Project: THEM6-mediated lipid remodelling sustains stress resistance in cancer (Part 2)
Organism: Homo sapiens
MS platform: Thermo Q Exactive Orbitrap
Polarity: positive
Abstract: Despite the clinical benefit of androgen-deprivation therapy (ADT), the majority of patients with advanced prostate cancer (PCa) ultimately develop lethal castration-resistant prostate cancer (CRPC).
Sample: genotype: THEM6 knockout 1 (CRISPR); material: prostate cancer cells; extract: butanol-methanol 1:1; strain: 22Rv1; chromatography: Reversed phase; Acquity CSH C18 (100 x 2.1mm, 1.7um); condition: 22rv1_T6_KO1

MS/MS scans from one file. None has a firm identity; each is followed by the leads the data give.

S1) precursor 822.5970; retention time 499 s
W <5%: 822.5978 [C47H85NO8P+ (precursor)] / 790.2161 / 554.2264 / 86.0966 | S >20%: 184.0733 [C5H15NO4P+]
What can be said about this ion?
Ion formula probably C47H85NO8P+.

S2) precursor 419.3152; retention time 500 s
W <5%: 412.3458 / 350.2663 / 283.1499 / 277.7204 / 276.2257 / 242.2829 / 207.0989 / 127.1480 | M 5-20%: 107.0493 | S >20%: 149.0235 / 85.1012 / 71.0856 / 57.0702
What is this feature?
Candidate ion formulas, none certain: C26H43O4+ (score 0.88, explains 73%). If C26H43O4+: main product ions: 149.0235 C8H5O3+, 127.1480 C9H19+, 107.0493 C7H7O+, 85.1012 C6H13+, 71.0856 C5H11+, 57.0702 C4H9+. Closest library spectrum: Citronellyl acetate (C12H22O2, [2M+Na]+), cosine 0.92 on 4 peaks; too weak to name it.

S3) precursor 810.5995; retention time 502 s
W <5%: 810.6060 [C46H85NO8P+ (precursor)] / 86.0964 | S >20%: 184.0734 [C5H15NO4P+]
Best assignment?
Ion C46H85NO8P+, likely [M+H]+ of C46H84NO8P; structure open. Estimated probability 0.85.

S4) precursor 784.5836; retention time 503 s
W <5%: 784.5845 [C44H83NO8P+ (precursor)] / 86.0964 | S >20%: 184.0733 [C5H15NO4P+]
Annotation?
Likely the lipid PC 36:3 (C44H82NO8P, [M+H]+). Estimated probability 0.79.

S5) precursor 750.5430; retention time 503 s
M 5-20%: 703.1356 / 387.2884 [C25H39O3+] / 361.2734 [C23H37O3+] / 320.1686 / 67.8805 | S >20%: 609.5246 [C41H69O3+] / 186.0775 / 184.0740 [C5H15NO4P+] / 88.1120 [C5H14N+] / 85.1013 [C6H13+] / 71.0856 [C5H11+] / 57.0702 [C4H9+] / 57.0338 [C3H5O+]
What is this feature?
Ion formula probably C43H77NO7P+. Likely class: Glycerophospholipids. A better scan would help confirm this. Estimated probability 0.88.

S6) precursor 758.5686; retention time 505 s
W <5%: 758.5695 [C42H81NO8P+ (precursor)] | S >20%: 184.0733 [C5H15NO4P+]
What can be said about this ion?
Ion C42H81NO8P+, likely [M+H]+ of C42H80NO8P; structure open. Likely class: Glycerophospholipids. Estimated probability 0.89.

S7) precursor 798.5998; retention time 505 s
W <5%: 582.0278 / 328.7856 / 325.3648 / 248.2092 / 207.9974 | S >20%: 184.0734 [C5H15NO4P+]
What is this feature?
Ion formula probably C45H85NO8P+. Estimated probability 0.89.

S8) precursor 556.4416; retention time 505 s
M 5-20%: 367.2353 / 342.7095 / 103.0681 / 94.0101 / 93.8989 / 81.0871 / 60.0725 | S >20%: 371.2273 [C16H35O9+] / 177.1119 [C8H17O4+] / 133.0859 [C6H13O3+] / 89.0598 [C4H9O2+]
Which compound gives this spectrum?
[M+NH4]+ of C28H58O9; probably Octaethylene glycol monododecyl ether, CCCCCCCCCCCCOCCOCCOCCOCCOCCOCCOCCOCCO or a near isomer. Estimated probability 0.74.
Possible structures for C28H58O9 [M+NH4]+ (probability): Octaethylene glycol monododecyl ether, CCCCCCCCCCCCOCCOCCOCCOCCOCCOCCOCCOCCO 74%; other 26%

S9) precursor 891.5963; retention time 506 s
W <5%: 773.5348 / 749.9499 / 645.9682 / 631.4618 / 376.7767 / 339.2864 / 302.1309 / 283.0187 / 155.1337 / 109.1011 [C8H13+] / 81.0701 | M 5-20%: 95.0854 [C7H11+] / 69.0703 [C5H9+] | S >20%: 631.5665 [C41H75O4+]
What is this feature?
A weak lead: PI 38:2, C47H87O13P, [M+H]+. Estimated probability 0.60.

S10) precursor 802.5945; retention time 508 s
W <5%: 522.3583 | M 5-20%: 802.5937 [C44H85NO9P+ (precursor)] / 617.5493 [C40H73O4+] / 524.3705 [C26H55NO7P+] / 496.3375 / 104.1069 [C5H14NO+] / 74.0964 [C4H12N+] | S >20%: 184.0734 [C5H15NO4P+]
What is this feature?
Ion formula probably C44H85NO9P+. Estimated probability 0.79.

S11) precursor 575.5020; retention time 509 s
W <5%: 428.8372 / 111.9301 | M 5-20%: 219.2112 [C16H27+] / 135.1171 [C10H15+] / 123.1165 [C9H15+] / 121.1013 [C9H13+] / 109.1012 [C8H13+] / 97.1014 [C7H13+] / 83.0856 [C6H11+] / 69.0699 [C5H9+] / 67.0544 [C5H7+] | S >20%: 575.5040 [C37H67O4+ (precursor)] / 95.0855 [C7H11+] / 81.0699 [C6H9+]
Which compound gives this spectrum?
Ion formula probably C37H67O4+. The call may need more than this one scan. Estimated probability 0.64.

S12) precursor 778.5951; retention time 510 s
W <5%: 676.5351 / 176.0555 / 140.0037 / 116.1436 | S >20%: 184.0733 [C5H15NO4P+]
Best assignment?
A weak lead: PS O-36:0, C42H84NO9P, [M+H]+. Estimated probability 0.55.

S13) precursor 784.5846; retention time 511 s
W <5%: 784.5844 [C44H83NO8P+ (precursor)] / 86.0964 | S >20%: 184.0732 [C5H15NO4P+]
Annotation?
Likely the lipid PC 36:3 (C44H82NO8P, [M+H]+). Estimated probability 0.79.

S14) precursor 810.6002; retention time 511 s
W <5%: 810.6002 [C46H85NO8P+ (precursor)] / 86.0964 | S >20%: 184.0733 [C5H15NO4P+]
Best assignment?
Ion C46H85NO8P+, likely [M+H]+ of C46H84NO8P; structure open. Estimated probability 0.85.

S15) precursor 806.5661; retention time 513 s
M 5-20%: 806.5685 [C44H82NNaO8P+ (precursor)] / 747.4901 / 675.0114 / 524.5735 / 398.8841 / 353.9677 / 266.0891 / 146.9819 [C2H5NaO4P+] | S >20%: 623.5001 / 184.0735
Best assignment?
Ion formula probably C44H82NNaO8P+. This ion alone may not settle the call. Estimated probability 0.75.

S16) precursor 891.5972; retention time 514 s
W <5%: 341.0605 / 278.9500 / 83.0852 [C6H11+] | M 5-20%: 407.1533 / 265.2714 / 264.2687 / 184.0735 / 123.1170 [C9H15+] / 95.0856 [C7H11+] / 81.0699 [C6H9+] | S >20%: 631.5660 [C41H75O4+]
What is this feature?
A weak lead: PI 38:2, C47H87O13P, [M+H]+. Estimated probability 0.61.

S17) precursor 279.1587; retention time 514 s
W <5%: 205.0858 | M 5-20%: 57.0702 [C4H9+] | S >20%: 149.0235 [C8H5O3+]
Best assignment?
Tentatively Dibutyl phthalate, CCCCOC(=O)c1ccccc1C(=O)OCCCC or a related isomer (C16H22O4, [M+H]+). Estimated probability 0.52.
Possible structures for C16H22O4 [M+H]+ (probability): Dibutyl phthalate, CCCCOC(=O)c1ccccc1C(=O)OCCCC 47%; Diisobutyl phthalate, CC(C)COC(=O)c1ccccc1C(=O)OCC(C)C 10%; Octyl hydrogen phthalate, CCCCCCCCOC(=O)c1ccccc1C(=O)O 6%; Butyl isobutyl phthalate, CCCCOC(=O)c1ccccc1C(=O)OCC(C)C 5%; other 32%

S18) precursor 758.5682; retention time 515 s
W <5%: 575.4933 / 146.9819 / 86.0964 | M 5-20%: 758.5605 [C42H81NO8P+ (precursor)] | S >20%: 184.0734 [C5H15NO4P+]
What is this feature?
A weak lead: PC 34:2, C42H80NO8P, [M+H]+. Estimated probability 0.53.

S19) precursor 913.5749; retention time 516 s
W <5%: 913.5713 [C47H87NaO13P+ (precursor)] / 625.4243 [C35H62O7P+] / 68.9213 | M 5-20%: 631.5609 [C39H76NaO4+] | S >20%: 283.0190 [C6H13NaO9P+]
What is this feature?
A weak lead: PI 38:2, C47H87O13P, [M+Na]+. This ion alone may not settle the call. Estimated probability 0.65.

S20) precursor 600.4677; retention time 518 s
M 5-20%: 364.6738 / 132.1363 / 127.1319 / 125.1090 / 76.0652 / 73.8757 | S >20%: 415.2530 [C18H39O10+] / 177.1118 [C8H17O4+] / 133.0860 [C6H13O3+] / 89.0596 [C4H9O2+]
Identity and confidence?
[M+NH4]+ of C30H62O10; probably Polidocanol, CCCCCCCCCCCCOCCOCCOCCOCCOCCOCCOCCOCCOCCO or a near isomer. Likely class: Organooxygen compounds. Estimated probability 0.84.
Possible structures for C30H62O10 [M+NH4]+ (probability): Polidocanol, CCCCCCCCCCCCOCCOCCOCCOCCOCCOCCOCCOCCOCCO 84%; other 16%

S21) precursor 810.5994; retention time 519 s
W <5%: 810.5983 [C46H85NO8P+ (precursor)] / 86.0965 | S >20%: 184.0733 [C5H15NO4P+]
Annotation?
Ion C46H85NO8P+, likely [M+H]+ of C46H84NO8P; structure open. Estimated probability 0.85.

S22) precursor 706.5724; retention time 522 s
W <5%: 706.5731 [C39H81NO7P+ (precursor)] / 86.0964 | S >20%: 184.0733 [C5H15NO4P+]
Which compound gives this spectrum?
Ion C39H81NO7P+, likely [M+H]+ of C39H80NO7P; structure open. Likely class: Glycerophospholipids. Estimated probability 0.89.

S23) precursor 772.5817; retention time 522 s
W <5%: 772.5861 [C43H83NO8P+ (precursor)] / 767.5620 / 571.7490 / 196.0722 | S >20%: 184.0734 [C5H15NO4P+]
What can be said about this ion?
Ion formula probably C43H83NO8P+. A better scan would help confirm this. Estimated probability 0.70.

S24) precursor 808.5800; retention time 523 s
M 5-20%: 603.5309 [C37H72NaO4+] / 406.7873 / 318.2050 | S >20%: 808.5777 [C44H84NNaO8P+ (precursor)] / 749.5047 / 625.5179 / 184.0733 / 146.9821 [C2H5NaO4P+] / 86.0964 [C5H12N+]
Which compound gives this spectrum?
Ion C44H84NNaO8P+, likely [M+Na]+ of C44H84NO8P; structure open. Estimated probability 0.72.

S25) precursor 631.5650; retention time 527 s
M 5-20%: 123.1168 [C9H15+] / 111.1169 [C8H15+] / 97.1012 [C7H13+] / 85.1012 [C6H13+] / 83.0856 [C6H11+] / 71.0857 [C5H11+] / 69.0701 [C5H9+] / 67.0544 [C5H7+] / 57.0702 [C4H9+] | S >20%: 631.5667 [C41H75O4+ (precursor)] / 341.3048 [C21H41O3+] / 109.1011 [C8H13+] / 95.0855 [C7H11+] / 81.0699 [C6H9+]
Which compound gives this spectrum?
Ion formula probably C41H75O4+. A better scan would help confirm this. Estimated probability 0.90.

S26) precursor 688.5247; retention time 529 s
W <5%: 503.3031 / 349.7410 / 325.2706 / 135.1170 / 121.1013 / 83.0856 / 69.0700 | M 5-20%: 339.2898 [C21H39O3+] / 133.0858 / 89.0599 | S >20%: 378.2763 [C19H41NO4P+] / 311.2579 [C19H35O3+]
Identity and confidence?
Ion C38H75NO7P+, likely [M+H]+ of C38H74NO7P; structure open. A better scan would help confirm this. Estimated probability 0.73.

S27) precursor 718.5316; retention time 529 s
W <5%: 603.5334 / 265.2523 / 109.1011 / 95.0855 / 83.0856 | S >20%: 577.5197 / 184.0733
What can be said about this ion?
Candidate ion formulas, none certain: C39H78NO6P2+ (score 0.22, explains 86%).

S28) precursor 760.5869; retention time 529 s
W <5%: 760.5862 [C42H83NO8P+ (precursor)] | S >20%: 184.0733 [C5H15NO4P+]
What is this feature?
Ion C42H83NO8P+, likely [M+H]+ of C42H82NO8P; structure open. Estimated probability 0.90.

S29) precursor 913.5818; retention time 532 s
W <5%: 119.9759 | M 5-20%: 692.9571 / 631.5615 [C39H76NaO4+] / 598.3734 / 538.5905 / 432.8474 / 354.7482 / 311.0511 [C8H17NaO9P+] / 302.9780 / 136.1031 | S >20%: 283.0183 [C6H13NaO9P+]
Annotation?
A weak lead: PI 38:2, C47H87O13P, [M+Na]+. This ion alone may not settle the call. Estimated probability 0.65.
